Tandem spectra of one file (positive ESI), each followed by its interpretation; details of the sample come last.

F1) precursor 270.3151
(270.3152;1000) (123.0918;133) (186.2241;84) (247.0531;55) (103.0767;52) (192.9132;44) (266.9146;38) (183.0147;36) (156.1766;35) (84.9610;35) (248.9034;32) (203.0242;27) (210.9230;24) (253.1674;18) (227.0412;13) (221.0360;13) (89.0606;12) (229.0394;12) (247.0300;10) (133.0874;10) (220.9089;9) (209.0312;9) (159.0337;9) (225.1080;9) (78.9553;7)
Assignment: Tentative composition C18H40N+. A better scan would help confirm this. RT 82 s.

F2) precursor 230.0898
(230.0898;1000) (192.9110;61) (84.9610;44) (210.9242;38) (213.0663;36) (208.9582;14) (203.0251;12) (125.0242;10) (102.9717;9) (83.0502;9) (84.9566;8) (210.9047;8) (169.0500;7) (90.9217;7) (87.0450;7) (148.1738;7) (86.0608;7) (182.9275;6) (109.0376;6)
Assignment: Composition C10H13N3NaO2+; not identified further. This ion alone may not settle the call. RT 85 s.

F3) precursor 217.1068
(155.0701;1000) (217.1066;828) [precursor] (173.0807;801) [C8H13O4+ (C2H4O lost)] (111.0443;546) [C6H7O2+] (194.9435;259) (129.0546;228) [C6H9O3+ (C4H8O2 lost)] (83.0497;147) [C5H7O+] (101.0600;135) [C5H9O2+] (156.0736;122) (89.0602;112) [C4H9O2+] (174.0843;84) (199.0970;76) [C10H15O4+ (H2O lost)] (127.0756;62) [C7H11O2+ (C3H6O3 lost)] (112.0478;35) (89.0238;33) (85.0652;33) (193.9471;33)
Assignment: Tentative composition C10H17O5+. (p = 0.86). RT 86 s.

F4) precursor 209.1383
(103.0756;1000) [C5H11O2+] (89.0602;604) [C4H9O2+] (133.0859;209) (191.0812;165) (203.9382;151) (192.0864;127) (149.0728;121) (209.1390;81) [precursor] (104.0790;71) (147.1034;67) [C7H15O3+ (C2H6O2 lost)] (200.9184;63) (185.9278;45) (150.0744;44) (90.0645;37) (190.9368;34) (205.9308;32)
Assignment: [M+H]+ of C9H20O5; a weak lead is COCCOCCOCCOCCO or something close to it. (p = 0.52). RT 82 s.
Chance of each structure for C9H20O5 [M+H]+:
COCCOCCOCCOCCO: 34%
none of these: 66%

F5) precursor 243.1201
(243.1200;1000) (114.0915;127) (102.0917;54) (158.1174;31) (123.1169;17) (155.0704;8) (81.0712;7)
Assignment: Composition C10H20NaO5+; not identified further. This ion alone may not settle the call. RT 87 s.

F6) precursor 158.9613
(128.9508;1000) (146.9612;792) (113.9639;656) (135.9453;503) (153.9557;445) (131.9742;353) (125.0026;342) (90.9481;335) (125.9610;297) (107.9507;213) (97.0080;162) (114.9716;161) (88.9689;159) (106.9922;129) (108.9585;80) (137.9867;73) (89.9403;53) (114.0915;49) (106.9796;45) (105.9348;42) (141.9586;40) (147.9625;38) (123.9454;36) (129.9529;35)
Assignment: Reads as inorganic or metal-containing ion. (p = 0.80). RT 84 s.

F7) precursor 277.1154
(277.1155;1000) [precursor] (149.0251;280) [C8H5O3+] (254.9148;107) (173.0832;99) [C8H13O4+] (272.9243;95) (155.0719;86) (253.8842;84) (213.9244;51) (261.1342;45) (87.0454;40) [C4H7O2+] (88.0767;35) [C4H10NO+] (244.0735;31) (84.9607;31) (219.0585;30) (171.0666;28) [C8H11O4+] (261.1068;27) (103.0402;26) [C4H7O3+] (273.9221;25) (197.8937;22) (193.0080;22) (128.0712;22) [C6H10NO2+] (94.0110;22) (94.9902;19)
Assignment: [M+Na]+ of C12H18N2O4; a weak lead is Cc1ccc(NC(=O)OCCOCCO)cc1N or something close to it. This ion alone may not settle the call. (p = 0.50). RT 85 s.

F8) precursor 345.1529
(345.1519;1000) [precursor] (140.0698;357) (173.0806;201) (155.0701;185) (217.1095;40) [C10H17O5+] (111.0450;39) [C6H7O2+] (298.8805;36)
Assignment: Tentative composition C14H26NaO8+. This ion alone may not settle the call. (p = 0.85). RT 80 s.

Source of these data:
Sample origin: Homo sapiens
Acquired on: Q Exactive
Preparation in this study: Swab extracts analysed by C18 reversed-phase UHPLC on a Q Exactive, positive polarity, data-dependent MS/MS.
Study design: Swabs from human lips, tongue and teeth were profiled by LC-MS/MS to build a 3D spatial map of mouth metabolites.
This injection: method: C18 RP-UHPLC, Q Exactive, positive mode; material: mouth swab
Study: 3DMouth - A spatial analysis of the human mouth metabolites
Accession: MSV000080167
